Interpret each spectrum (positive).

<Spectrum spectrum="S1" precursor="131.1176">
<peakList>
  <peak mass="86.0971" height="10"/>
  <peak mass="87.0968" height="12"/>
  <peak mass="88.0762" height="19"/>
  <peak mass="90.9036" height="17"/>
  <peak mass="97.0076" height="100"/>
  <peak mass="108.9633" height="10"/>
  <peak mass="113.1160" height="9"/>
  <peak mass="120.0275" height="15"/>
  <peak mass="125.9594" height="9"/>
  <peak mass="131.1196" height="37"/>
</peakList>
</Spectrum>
C6H15N2O+; most likely C6H14N2O as [M+H]+. No structure assigned. Much of the strong signal is not assigned to this ion. Retention time: 5.2 min.

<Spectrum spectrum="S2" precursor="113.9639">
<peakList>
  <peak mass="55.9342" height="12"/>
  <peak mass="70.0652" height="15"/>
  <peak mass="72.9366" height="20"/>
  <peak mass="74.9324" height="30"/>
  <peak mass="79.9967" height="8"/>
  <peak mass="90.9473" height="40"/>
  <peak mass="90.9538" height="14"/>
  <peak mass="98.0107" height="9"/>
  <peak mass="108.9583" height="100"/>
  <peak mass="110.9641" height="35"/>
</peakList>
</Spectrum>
Likely inorganic or metal-containing ion. Retention time: 5.2 min.

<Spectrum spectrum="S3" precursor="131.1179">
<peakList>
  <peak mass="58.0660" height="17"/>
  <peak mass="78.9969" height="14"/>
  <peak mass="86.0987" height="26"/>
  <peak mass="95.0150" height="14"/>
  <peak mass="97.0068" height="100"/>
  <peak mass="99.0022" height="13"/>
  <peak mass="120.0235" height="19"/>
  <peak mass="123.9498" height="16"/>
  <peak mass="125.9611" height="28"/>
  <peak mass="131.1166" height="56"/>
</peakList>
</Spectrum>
Best ion formula, uncertain: C6H15N2O+. Much of the strong signal is not assigned to this ion. Retention time: 5.6 min.

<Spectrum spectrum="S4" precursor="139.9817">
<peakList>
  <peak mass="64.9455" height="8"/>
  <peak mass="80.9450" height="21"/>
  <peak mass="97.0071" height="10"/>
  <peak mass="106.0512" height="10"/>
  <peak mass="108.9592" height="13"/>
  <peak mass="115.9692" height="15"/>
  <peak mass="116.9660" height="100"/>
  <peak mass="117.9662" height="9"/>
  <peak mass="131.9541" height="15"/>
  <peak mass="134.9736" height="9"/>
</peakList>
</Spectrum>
Likely inorganic or metal-containing ion. Retention time: 5.2 min.

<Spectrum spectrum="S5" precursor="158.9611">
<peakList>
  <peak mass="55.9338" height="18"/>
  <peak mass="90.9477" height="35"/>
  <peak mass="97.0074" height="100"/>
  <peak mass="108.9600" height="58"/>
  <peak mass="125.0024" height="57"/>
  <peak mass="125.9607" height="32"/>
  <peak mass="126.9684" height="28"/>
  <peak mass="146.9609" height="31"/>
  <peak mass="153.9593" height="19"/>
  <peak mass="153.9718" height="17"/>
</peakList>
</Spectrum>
Likely inorganic or metal-containing ion. Retention time: 5.5 min.

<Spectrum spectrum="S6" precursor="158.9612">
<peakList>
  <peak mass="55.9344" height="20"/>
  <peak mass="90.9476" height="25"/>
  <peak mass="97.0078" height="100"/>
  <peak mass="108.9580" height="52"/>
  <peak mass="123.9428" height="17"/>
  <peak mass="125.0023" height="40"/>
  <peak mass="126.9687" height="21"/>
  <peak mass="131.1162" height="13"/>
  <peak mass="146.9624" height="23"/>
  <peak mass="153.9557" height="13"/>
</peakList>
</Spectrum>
Likely inorganic or metal-containing ion. Retention time: 5.5 min.

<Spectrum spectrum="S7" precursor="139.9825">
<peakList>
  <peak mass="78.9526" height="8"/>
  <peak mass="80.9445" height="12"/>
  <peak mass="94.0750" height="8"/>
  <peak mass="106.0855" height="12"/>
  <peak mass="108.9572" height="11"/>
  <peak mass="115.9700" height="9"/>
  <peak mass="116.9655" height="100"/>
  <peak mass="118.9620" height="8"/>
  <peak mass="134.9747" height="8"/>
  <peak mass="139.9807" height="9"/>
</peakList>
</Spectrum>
Likely inorganic or metal-containing ion. Retention time: 5.4 min.

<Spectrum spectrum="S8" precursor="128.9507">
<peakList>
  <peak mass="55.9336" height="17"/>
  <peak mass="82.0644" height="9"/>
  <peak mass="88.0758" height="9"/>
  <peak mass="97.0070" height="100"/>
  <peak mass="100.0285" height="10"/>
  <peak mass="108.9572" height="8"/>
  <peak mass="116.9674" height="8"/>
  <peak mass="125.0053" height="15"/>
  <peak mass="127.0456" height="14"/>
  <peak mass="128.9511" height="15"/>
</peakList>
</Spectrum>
Best ion formula, uncertain: C2H3Cl2O2+. A better scan would help confirm this. Much of the strong signal is not assigned to this ion. Retention time: 5.3 min.

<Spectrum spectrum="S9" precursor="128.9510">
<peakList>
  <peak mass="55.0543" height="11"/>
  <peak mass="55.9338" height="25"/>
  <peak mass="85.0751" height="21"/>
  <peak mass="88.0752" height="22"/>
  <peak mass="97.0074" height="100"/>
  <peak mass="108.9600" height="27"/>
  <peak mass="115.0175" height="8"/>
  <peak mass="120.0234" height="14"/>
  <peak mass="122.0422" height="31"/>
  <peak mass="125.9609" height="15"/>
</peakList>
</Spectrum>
No confident formula. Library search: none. Retention time: 5.5 min.

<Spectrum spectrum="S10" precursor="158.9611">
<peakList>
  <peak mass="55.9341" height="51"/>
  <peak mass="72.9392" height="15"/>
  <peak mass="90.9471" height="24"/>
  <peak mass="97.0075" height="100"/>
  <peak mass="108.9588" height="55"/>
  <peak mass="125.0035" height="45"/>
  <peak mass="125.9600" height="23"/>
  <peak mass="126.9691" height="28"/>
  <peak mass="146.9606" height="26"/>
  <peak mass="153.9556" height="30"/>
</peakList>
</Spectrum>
Likely inorganic or metal-containing ion. Retention time: 5.3 min.

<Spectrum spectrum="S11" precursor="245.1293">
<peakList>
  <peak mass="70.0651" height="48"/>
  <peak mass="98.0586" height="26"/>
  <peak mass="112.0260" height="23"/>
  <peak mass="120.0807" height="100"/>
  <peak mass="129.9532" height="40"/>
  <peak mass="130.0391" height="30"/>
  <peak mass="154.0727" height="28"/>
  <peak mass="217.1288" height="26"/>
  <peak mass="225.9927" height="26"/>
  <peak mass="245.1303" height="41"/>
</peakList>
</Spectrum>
Composition C14H17N2O2+; not identified further. A better scan would help confirm this. Much of the strong signal is not assigned to this ion. Retention time: 5.2 min.

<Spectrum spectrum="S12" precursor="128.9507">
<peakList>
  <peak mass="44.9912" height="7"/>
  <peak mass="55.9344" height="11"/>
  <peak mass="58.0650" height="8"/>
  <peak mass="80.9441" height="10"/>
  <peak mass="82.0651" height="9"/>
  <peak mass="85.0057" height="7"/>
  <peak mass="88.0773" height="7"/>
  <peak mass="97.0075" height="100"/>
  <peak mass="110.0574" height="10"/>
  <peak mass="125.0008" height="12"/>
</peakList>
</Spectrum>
Best ion formula, uncertain: C2H3Cl2O2+. A better scan would help confirm this. Much of the strong signal is not assigned to this ion. Retention time: 5.4 min.

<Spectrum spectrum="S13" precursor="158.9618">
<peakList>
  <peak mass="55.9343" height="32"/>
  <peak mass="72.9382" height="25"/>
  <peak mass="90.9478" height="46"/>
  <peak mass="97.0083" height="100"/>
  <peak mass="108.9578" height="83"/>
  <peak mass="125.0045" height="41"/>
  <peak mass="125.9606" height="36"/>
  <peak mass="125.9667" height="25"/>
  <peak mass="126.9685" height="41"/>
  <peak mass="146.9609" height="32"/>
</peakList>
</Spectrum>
Likely inorganic or metal-containing ion. Retention time: 5.5 min.

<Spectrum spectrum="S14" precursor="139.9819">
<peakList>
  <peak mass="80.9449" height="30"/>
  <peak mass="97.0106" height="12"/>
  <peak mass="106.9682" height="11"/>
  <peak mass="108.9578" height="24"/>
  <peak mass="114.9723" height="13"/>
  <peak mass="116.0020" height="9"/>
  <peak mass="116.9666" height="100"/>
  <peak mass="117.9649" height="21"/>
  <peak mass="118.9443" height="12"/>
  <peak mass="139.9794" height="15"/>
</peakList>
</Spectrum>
Likely inorganic or metal-containing ion. Retention time: 5.6 min.

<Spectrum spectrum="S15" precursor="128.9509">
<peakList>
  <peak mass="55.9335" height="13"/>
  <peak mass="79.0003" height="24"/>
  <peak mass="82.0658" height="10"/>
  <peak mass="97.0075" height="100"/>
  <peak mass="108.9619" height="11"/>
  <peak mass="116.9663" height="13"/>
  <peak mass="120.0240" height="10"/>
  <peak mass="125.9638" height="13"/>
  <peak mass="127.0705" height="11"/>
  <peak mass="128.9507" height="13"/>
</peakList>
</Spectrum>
Best ion formula, uncertain: C2H3Cl2O2+. A better scan would help confirm this. Much of the strong signal is not assigned to this ion. Retention time: 5.2 min.

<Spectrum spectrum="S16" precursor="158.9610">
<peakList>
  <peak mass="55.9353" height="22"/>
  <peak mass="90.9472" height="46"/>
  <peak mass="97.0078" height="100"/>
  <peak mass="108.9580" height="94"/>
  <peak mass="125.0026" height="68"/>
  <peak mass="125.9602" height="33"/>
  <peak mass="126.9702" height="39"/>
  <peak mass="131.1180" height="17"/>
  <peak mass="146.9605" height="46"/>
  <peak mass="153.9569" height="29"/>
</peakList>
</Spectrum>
Likely inorganic or metal-containing ion. Retention time: 5.3 min.

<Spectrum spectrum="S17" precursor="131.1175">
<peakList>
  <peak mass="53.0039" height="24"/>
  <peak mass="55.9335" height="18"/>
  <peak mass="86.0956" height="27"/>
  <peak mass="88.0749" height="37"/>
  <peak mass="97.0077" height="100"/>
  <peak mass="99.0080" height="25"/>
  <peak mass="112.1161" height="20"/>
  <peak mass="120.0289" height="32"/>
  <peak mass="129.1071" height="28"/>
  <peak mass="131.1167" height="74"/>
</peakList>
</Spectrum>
Best ion formula, uncertain: C6H15N2O+. Much of the strong signal is not assigned to this ion. Retention time: 5.4 min.

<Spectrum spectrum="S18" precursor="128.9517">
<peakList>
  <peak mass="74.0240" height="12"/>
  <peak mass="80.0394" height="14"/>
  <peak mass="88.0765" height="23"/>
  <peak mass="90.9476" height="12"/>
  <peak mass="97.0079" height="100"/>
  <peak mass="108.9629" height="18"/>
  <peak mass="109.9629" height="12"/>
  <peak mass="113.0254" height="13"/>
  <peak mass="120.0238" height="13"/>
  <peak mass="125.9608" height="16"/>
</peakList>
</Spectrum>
No confident formula. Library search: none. Retention time: 5.5 min.

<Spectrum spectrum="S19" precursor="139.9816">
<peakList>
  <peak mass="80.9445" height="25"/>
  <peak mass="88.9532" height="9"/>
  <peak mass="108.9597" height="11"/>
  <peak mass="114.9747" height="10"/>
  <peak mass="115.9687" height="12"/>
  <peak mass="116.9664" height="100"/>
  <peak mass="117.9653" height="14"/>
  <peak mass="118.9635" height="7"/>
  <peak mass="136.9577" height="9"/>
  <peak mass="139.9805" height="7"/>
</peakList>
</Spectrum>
Likely inorganic or metal-containing ion. Retention time: 5.2 min.

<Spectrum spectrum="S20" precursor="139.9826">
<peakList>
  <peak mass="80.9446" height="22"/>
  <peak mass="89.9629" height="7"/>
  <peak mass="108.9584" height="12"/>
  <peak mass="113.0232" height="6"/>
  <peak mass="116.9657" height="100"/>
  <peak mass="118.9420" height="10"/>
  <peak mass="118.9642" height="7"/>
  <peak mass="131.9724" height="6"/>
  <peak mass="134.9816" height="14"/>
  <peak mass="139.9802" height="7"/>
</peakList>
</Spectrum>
Likely inorganic or metal-containing ion. Retention time: 5.3 min.

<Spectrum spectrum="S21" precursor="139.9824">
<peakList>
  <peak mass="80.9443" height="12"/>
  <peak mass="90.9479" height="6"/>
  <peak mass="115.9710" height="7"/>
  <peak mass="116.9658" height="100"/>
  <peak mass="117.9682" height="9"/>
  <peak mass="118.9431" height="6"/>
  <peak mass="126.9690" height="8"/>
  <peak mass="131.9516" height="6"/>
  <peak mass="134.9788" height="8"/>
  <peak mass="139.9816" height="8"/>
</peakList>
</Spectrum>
Likely inorganic or metal-containing ion. Retention time: 5.4 min.

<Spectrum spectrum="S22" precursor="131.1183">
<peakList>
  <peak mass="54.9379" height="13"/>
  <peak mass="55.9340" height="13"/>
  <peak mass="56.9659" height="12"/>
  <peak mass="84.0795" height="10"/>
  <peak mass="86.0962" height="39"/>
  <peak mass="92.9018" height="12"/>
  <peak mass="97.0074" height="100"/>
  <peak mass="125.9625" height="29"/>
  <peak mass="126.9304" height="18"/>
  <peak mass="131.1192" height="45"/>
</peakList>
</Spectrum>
Best ion formula, uncertain: C6H15N2O+. A better scan would help confirm this. Much of the strong signal is not assigned to this ion. Retention time: 5.4 min.

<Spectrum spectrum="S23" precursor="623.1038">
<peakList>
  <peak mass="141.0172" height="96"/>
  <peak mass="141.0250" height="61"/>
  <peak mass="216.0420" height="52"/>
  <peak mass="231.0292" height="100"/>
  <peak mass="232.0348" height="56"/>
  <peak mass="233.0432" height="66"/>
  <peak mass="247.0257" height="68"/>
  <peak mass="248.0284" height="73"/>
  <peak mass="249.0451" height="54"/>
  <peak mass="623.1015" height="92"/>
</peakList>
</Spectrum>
Best ion formula, uncertain: C30H23O15+. A better scan would help confirm this. Retention time: 5.6 min.

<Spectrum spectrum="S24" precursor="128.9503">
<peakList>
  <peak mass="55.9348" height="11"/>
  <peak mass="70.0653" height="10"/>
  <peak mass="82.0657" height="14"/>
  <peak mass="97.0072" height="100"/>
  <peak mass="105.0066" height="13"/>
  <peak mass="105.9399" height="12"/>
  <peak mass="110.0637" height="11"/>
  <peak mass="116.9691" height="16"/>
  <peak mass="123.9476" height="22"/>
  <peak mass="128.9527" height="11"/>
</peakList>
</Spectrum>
Best ion formula, uncertain: C2H3Cl2O2+. A better scan would help confirm this. Much of the strong signal is not assigned to this ion. Retention time: 5.4 min.

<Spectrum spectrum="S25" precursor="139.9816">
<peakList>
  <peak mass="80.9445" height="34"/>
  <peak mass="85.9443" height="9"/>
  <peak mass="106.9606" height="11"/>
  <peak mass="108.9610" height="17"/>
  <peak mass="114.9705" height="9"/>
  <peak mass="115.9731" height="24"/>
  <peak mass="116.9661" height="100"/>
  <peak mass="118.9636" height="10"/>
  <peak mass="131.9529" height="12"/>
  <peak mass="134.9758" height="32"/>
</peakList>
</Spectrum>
Likely inorganic or metal-containing ion. Retention time: 5.4 min.

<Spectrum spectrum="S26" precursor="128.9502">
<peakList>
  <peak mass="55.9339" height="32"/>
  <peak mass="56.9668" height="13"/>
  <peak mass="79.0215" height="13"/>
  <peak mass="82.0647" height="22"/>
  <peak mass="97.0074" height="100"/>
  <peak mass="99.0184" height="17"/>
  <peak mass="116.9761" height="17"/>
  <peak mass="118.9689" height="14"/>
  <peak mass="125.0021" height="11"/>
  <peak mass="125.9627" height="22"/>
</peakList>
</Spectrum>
Best ion formula, uncertain: C2H3Cl2O2+. Much of the strong signal is not assigned to this ion. Retention time: 5.2 min.

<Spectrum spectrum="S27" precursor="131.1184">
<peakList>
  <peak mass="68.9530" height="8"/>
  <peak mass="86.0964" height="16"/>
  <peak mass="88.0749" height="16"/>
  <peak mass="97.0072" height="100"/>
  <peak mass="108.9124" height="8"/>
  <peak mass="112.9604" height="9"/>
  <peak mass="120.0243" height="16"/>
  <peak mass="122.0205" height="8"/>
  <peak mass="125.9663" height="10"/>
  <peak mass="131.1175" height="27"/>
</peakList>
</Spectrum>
Mass differences fit CH3NO to 86.0964. Low-mass fragments fit 88.0749 C4H10NO+, 86.0964 C5H12N+. No confident formula. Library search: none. Retention time: 5.2 min.

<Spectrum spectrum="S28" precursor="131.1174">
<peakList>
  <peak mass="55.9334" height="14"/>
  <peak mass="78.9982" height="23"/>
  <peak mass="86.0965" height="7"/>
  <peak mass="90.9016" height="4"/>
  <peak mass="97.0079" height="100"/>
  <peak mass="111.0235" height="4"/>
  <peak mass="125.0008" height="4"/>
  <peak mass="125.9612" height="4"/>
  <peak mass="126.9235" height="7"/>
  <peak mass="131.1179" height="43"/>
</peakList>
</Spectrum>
Best ion formula, uncertain: C6H15N2O+. A better scan would help confirm this. Much of the strong signal is not assigned to this ion. Retention time: 5.5 min.

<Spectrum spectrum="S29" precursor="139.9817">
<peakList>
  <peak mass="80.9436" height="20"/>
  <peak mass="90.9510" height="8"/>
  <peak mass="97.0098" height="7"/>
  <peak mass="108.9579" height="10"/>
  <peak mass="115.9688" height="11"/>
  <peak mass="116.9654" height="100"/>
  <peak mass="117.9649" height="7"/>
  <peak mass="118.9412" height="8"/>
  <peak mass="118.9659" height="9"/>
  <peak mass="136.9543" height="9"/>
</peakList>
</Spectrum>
Likely inorganic or metal-containing ion. Retention time: 5.6 min.

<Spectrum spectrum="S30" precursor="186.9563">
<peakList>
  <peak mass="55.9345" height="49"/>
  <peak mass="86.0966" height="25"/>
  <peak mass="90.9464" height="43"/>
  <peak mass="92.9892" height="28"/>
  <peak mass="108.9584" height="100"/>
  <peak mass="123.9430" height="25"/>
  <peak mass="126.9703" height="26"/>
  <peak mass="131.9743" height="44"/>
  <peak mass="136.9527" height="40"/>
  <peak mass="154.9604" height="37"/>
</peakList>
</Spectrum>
Likely inorganic or metal-containing ion. Retention time: 5.3 min.

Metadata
Source: Dictyotales
Acquired on: UHPLC-ESI-MS qTof
Preparation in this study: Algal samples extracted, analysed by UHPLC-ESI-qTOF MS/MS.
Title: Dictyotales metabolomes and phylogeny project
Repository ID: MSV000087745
